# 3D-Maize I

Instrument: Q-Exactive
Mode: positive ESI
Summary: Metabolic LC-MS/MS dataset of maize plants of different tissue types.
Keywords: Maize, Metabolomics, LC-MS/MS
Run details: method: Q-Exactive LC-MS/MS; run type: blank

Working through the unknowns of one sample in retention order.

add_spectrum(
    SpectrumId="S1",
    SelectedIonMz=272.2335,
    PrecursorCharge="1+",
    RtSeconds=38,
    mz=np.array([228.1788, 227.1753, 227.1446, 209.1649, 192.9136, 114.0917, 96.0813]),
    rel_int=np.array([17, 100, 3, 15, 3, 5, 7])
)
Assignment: Mass differences fit C2H7N to 227.1753. Low-mass fragments fit 96.0813 C6H10N+. Ranked ion formulas (unconfirmed): C14H30N3O2+ (59% of fragment height).

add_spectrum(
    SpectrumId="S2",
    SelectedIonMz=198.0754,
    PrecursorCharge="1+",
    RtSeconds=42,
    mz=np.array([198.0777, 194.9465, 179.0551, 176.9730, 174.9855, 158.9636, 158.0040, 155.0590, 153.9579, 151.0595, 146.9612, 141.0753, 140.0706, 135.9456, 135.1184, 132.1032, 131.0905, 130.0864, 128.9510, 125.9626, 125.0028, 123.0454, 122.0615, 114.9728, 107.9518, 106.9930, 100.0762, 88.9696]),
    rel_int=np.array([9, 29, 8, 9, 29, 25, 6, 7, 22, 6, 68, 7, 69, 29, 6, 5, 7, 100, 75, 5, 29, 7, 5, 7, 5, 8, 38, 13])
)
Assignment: No confident match or formula.

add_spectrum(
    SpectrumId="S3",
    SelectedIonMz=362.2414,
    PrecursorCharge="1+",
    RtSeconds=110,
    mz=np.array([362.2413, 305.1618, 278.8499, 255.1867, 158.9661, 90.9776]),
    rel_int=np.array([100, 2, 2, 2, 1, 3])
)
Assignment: Tentative composition C14H36NO9+. This ion alone may not settle the call.

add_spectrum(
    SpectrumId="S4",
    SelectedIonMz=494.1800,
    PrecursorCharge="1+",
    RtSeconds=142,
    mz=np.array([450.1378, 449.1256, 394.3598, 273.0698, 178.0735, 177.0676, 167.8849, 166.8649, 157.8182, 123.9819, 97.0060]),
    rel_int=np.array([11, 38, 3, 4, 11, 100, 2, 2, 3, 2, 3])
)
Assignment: Mass differences fit C2H7N to 449.1256. Ranked ion formulas (unconfirmed): C19H32N3O10S+ (71% of fragment height).

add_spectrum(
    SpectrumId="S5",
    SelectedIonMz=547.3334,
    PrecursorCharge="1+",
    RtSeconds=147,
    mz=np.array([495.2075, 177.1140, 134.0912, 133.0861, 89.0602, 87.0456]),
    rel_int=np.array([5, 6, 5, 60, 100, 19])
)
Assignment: [M+H]+ of C24H50O13, probably dodecaethylene glycol, OCCOCCOCCOCCOCCOCCOCCOCCOCCOCCOCCOCCO. Class: Organooxygen compounds. Confidence 0.84.
Possible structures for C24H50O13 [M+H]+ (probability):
  dodecaethylene glycol, OCCOCCOCCOCCOCCOCCOCCOCCOCCOCCOCCOCCO (0.84)
  something else (0.16)
Peaks:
  89.0602 C4H9O2+ (piece *CCOCCO)
  133.0861 C6H13O3+ (piece *CCOCCOCCO)
  177.1140 C8H17O4+ (piece *CCOCCOCCOCCO)

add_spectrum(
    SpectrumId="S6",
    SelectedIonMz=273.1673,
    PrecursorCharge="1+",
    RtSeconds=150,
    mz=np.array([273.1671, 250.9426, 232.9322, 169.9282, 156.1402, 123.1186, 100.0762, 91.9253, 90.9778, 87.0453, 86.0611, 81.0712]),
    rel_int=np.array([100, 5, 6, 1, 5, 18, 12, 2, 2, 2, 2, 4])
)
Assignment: Low-mass fragments fit 81.0712 C6H9+.

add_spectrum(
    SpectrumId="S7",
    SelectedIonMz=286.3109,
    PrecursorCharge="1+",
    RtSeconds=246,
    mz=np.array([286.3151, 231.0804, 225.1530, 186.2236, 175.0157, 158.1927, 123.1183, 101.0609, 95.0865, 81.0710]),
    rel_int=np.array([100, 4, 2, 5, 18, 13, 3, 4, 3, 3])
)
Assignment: Low-mass fragments fit 81.0710 C6H9+.

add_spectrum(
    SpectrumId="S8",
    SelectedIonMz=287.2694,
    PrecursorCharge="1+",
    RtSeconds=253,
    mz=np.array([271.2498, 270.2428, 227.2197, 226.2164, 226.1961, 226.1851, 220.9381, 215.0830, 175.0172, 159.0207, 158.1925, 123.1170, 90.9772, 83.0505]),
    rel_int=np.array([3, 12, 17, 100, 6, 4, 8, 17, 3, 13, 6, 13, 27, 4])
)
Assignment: Mass differences fit NH3 to 270.2428. Ranked ion formulas (unconfirmed): C16H35N2O2+ (41% of fragment height). Top candidate: [M+H]+ of C16H34N2O2. Under C16H35N2O2+: fragment formulas: 270.2428 C16H32NO2+, 226.2164 C14H28NO+, 123.1170 C9H15+, 83.0505 C5H7O+.

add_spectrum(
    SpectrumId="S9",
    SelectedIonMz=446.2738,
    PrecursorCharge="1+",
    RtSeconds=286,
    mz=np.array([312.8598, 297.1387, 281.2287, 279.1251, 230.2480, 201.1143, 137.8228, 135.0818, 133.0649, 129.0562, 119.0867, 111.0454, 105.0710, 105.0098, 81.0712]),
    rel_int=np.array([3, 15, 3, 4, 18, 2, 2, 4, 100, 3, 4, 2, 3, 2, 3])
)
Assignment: Ranked ion formulas (unconfirmed): C26H40NO3S+ (80% of fragment height).

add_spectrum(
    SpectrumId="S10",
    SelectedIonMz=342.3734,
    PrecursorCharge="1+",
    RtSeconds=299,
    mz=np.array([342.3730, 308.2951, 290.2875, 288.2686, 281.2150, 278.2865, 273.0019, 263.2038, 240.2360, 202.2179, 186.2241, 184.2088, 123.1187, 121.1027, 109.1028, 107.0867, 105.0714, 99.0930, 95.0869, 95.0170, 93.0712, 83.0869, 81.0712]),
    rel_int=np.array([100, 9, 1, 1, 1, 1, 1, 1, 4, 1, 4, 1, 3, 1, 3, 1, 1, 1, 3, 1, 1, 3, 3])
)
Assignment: Low-mass fragments fit 121.1027 C9H13+, 107.0867 C8H11+, 99.0930 C5H11N2+, 95.0869 C7H11+, 93.0712 C7H9+, 83.0869 C6H11+, 81.0712 C6H9+.

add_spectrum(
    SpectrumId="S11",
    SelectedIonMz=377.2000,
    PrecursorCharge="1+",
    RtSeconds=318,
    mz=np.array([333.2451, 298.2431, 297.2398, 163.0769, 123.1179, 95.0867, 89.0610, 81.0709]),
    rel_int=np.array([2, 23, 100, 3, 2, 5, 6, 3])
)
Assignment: Likely formula C16H34O6S ([M+Na]+, ion C16H34NaO6S+). Confidence 0.86.
Possible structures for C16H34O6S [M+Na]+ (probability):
  2-(2-dodecoxyethoxy)ethyl hydrogen sulfate, CCCCCCCCCCCCOCCOCCOS(=O)(=O)O (0.46)
  something else (0.54)
Peaks:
  89.0610 C4H9O2+
  95.0867 C7H11+
  297.2398 C16H34NaO3+ (loss of SO3)

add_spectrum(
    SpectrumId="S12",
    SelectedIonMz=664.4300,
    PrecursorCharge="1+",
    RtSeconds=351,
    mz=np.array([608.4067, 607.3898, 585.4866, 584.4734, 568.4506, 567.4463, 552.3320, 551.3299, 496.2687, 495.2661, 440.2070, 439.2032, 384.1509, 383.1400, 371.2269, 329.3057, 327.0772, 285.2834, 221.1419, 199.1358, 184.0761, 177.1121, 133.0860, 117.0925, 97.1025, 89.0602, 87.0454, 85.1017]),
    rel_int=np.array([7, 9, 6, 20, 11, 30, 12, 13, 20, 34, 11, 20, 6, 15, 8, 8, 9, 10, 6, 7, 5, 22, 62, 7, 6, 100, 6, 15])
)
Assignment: Likely formula C30H62O12S ([M+NH4]+, ion C30H66NO12S+). Class: Organic sulfuric acids and derivatives. Confidence 0.90.
Possible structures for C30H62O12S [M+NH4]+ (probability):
  CCCCCCCCCCCCCCOCCOCCOCCOCCOCCOCCOCCOCCOS(=O)(=O)O (0.50)
  something else (0.50)
Peaks:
  85.1017 C6H13+
  87.0454 C4H7O2+
  89.0602 C4H9O2+
  97.1025 C7H13+
  117.0925 C6H13O2+
  133.0860 C6H13O3+
  177.1121 C8H17O4+
  184.0761 C12H10NO+
  327.0772 C11H19O9S+
  329.3057 C20H41O3+
  371.2269 C16H35O9+
  551.3299 C27H51O9S+
  567.4463 C30H63O9+ (loss of H3NO3S)

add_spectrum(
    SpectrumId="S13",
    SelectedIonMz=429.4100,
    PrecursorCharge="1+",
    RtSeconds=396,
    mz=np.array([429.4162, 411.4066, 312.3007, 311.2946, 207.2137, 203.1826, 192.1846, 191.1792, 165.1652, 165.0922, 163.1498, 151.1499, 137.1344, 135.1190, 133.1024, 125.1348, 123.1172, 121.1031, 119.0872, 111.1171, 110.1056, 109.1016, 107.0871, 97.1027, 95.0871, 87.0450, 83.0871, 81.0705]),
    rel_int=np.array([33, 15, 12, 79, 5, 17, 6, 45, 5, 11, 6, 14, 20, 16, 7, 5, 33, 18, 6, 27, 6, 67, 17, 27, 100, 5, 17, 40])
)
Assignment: Low-mass fragments fit 165.1652 C12H21+, 163.1498 C12H19+, 133.1024 C10H13+, 123.1172 C9H15+, 111.1171 C8H15+, 109.1016 C8H13+, 87.0450 C4H7O2+, 81.0705 C6H9+.

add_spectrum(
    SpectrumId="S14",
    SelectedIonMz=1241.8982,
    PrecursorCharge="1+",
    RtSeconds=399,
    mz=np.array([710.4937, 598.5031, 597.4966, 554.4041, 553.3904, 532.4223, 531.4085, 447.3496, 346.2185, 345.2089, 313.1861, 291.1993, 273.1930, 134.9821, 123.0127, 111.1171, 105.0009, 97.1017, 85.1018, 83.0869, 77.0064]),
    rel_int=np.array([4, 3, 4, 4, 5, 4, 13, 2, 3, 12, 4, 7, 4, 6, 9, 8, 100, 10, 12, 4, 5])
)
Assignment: Low-mass fragments fit 111.1171 C8H15+, 97.1017 C7H13+, 85.1018 C6H13+.

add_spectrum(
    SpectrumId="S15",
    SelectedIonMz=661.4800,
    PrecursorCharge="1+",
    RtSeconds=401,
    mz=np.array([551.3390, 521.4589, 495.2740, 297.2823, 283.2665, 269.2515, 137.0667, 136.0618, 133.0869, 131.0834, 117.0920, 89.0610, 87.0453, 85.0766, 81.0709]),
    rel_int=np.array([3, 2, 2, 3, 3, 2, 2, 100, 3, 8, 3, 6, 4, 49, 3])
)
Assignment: Low-mass fragments fit 89.0610 C4H9O2+, 85.0766 C4H9N2+.

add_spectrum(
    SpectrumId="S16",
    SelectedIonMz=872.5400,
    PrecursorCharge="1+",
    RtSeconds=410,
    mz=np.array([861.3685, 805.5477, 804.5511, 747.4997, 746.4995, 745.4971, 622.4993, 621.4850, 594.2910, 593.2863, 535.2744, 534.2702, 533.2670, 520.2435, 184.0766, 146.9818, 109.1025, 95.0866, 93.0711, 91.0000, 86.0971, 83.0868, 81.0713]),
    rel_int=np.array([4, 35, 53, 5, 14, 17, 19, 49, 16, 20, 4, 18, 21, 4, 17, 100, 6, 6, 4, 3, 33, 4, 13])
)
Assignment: Low-mass fragments fit 109.1025 C8H13+, 95.0866 C7H11+, 86.0971 C5H12N+, 81.0713 C6H9+.

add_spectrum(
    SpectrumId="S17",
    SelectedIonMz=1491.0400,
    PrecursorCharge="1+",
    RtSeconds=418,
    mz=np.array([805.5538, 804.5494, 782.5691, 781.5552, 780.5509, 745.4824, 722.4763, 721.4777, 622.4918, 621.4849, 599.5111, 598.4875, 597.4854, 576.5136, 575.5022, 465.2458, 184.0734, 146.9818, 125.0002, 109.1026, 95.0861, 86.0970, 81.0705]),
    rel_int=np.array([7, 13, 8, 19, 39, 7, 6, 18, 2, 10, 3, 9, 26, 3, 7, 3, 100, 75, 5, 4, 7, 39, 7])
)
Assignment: Low-mass fragments fit 95.0861 C7H11+, 86.0970 C5H12N+, 81.0705 C6H9+.

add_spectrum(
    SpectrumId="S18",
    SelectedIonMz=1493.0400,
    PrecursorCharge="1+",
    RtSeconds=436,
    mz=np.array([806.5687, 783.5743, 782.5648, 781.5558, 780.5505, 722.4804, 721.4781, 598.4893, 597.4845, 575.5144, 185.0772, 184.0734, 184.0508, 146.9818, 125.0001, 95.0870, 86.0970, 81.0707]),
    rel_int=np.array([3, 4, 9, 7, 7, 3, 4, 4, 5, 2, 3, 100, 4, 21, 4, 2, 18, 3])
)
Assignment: Probably PE 36:5, C41H72NO8P, as [2M+NH4]+. This ion alone may not settle the call. Confidence 0.87.
Peaks:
  86.0970 C5H12N+
  125.0001 C2H6O4P+

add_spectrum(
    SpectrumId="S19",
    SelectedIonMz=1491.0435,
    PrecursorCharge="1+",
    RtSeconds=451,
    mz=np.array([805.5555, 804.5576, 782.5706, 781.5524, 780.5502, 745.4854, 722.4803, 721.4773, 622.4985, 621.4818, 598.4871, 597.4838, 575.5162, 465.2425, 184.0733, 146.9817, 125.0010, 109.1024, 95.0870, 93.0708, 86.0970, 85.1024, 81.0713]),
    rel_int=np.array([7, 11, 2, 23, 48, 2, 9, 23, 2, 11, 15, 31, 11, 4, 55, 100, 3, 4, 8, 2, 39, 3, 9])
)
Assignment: Low-mass fragments fit 95.0870 C7H11+, 86.0970 C5H12N+, 81.0713 C6H9+.

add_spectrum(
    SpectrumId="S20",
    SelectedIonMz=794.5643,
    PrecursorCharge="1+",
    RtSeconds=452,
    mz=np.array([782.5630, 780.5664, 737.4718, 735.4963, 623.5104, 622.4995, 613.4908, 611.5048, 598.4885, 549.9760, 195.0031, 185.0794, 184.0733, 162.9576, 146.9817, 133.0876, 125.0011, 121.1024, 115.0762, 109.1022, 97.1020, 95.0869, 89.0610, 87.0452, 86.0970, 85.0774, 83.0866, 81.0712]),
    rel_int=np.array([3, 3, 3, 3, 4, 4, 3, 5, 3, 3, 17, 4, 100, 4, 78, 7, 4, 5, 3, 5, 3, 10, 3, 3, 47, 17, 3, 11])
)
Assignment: Low-mass fragments fit 109.1022 C8H13+, 95.0869 C7H11+, 86.0970 C5H12N+, 85.0774 C4H9N2+, 81.0712 C6H9+. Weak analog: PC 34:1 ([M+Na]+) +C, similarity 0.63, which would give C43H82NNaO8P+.

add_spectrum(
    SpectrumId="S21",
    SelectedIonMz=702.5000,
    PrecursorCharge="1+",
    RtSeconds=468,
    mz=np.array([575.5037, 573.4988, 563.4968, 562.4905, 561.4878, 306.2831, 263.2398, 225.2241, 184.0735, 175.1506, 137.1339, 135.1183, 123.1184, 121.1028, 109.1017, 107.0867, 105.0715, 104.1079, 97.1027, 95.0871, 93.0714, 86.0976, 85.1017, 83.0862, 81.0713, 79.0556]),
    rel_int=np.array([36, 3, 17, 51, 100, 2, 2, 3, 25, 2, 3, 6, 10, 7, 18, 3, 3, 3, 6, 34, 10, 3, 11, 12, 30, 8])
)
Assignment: Low-mass fragments fit 135.1183 C10H15+, 123.1184 C9H15+, 109.1017 C8H13+, 97.1027 C7H13+, 85.1017 C6H13+, 83.0862 C6H11+, 81.0713 C6H9+, 79.0556 C6H7+.
